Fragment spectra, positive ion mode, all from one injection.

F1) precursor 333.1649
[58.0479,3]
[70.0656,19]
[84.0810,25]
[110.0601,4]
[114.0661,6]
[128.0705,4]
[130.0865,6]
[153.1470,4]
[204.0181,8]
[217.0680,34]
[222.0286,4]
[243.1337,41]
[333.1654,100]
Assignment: Neutral losses: C8H13NO5 to 130.0865. Low-mass fragments fit 130.0865 C6H12NO2+, 128.0705 C6H10NO2+, 114.0661 C4H8N3O+, 110.0601 C6H8NO+, 84.0810 C5H10N+, 70.0656 C4H8N+. Possible markers: 84.0810 (lysine or pipecolate immonium), 70.0656 (proline immonium). tR 0.3 min.

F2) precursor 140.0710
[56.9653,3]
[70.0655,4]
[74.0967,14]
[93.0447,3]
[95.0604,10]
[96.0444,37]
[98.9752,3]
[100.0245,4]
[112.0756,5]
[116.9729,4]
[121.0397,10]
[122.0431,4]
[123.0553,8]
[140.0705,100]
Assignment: Neutral losses: CO to 112.0756. Low-mass fragments fit 112.0756 C6H10NO+, 96.0444 C5H6NO+, 95.0604 C5H7N2+, 93.0447 C5H5N2+, 74.0967 C4H12N+, 70.0655 C4H8N+. tR 0.4 min.

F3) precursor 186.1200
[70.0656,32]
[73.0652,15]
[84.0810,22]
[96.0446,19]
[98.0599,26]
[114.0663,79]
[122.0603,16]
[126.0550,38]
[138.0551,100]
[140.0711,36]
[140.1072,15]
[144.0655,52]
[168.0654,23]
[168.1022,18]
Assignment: Low-mass fragments fit 73.0652 C4H9O+. tR 0.4 min.

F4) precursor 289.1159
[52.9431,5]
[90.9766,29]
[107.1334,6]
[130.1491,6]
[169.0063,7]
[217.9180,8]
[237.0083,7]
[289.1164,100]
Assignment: Ion formula C13H18N2NaO4+; adduct and structure open. Another ion of the same compound would help confirm this. tR 2.8 min.

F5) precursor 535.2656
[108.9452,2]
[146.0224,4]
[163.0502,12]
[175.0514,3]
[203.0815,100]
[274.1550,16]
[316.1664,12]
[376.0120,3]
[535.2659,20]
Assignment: Likely Otaplimastat, CC(=O)N(CCCCNCCCn1c(=O)[nH]c2ccccc2c1=O)CCCn1c(=O)[nH]c2ccccc2c1=O (C28H34N6O5, [M+H]+). Likely class: Diazanaphthalenes. Estimated probability 0.75. tR 3.4 min.
Candidates for C28H34N6O5 [M+H]+, with the chance of each: Otaplimastat, CC(=O)N(CCCCNCCCn1c(=O)[nH]c2ccccc2c1=O)CCCn1c(=O)[nH]c2ccccc2c1=O, p=0.75; other, p=0.25
Assigned peaks: m/z 163.0502 C8H7N2O2+ from *n1c(=O)[nH]c2ccccc2c1=O; m/z 203.0815 C11H11N2O2+ from *CCCn1c(=O)[nH]c2ccccc2c1=O; m/z 274.1550 C15H20N3O2+ from *CCCCNCCCn1c(=O)[nH]c2ccccc2c1=O; m/z 316.1664 C17H22N3O3+ from *CCCCN(CCCn1c(=O)[nH]c2ccccc2c1=O)C(C)=O; m/z 535.2659 C28H35N6O5+ (precursor)

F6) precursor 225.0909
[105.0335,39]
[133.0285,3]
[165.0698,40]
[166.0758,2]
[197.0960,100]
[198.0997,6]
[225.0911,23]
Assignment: Tentatively methyl 2-hydroxy-2,2-diphenylacetate, COC(=O)C(O)(c1ccccc1)c1ccccc1 (C15H14O3, [M+H-H2O]+). Estimated probability 0.69. tR 5.6 min.
Candidates for C15H14O3 [M+H-H2O]+, with the chance of each: methyl 2-hydroxy-2,2-diphenylacetate, COC(=O)C(O)(c1ccccc1)c1ccccc1, p=0.69; other, p=0.31
Assigned peaks: m/z 105.0335 C7H5O+; m/z 165.0698 C13H9+ loss of C2H4O2; m/z 197.0960 C14H13O+ loss of CO; m/z 225.0911 C15H13O2+ (precursor)

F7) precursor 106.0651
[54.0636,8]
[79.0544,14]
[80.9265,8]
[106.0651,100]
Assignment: Ion formula C7H8N+; adduct and structure open. tR 10.1 min.

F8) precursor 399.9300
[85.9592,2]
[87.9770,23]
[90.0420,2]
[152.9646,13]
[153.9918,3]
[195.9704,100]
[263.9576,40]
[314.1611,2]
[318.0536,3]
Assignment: Reads as inorganic or metal-containing ion. Estimated probability 0.80. tR 11.8 min.

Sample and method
Sample origin: Rattus norvegicus
MS platform: Q Exactive
Extract: 50% MeOH
Material: cecum
Method: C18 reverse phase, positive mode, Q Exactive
Setting: site MI
Project: CMI - SEED - Cecum Metabolomics
Keywords: rat, cecum, SEED, CMI
